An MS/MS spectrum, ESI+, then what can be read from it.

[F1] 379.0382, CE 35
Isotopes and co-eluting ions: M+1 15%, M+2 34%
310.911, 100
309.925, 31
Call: Reads as inorganic or metal-containing ion. A better scan would help confirm this. Estimated probability 0.78. RT 23.9 min.

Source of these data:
Organism listed for the study: Brassica oleracea var. capitata
Mass spectrometer: LTQ-FT (Thermo Fisher Scientific)
Sample: organism: Brassica oleracea var. capitata; tissue: leaf; cultivar: Kanroku
Data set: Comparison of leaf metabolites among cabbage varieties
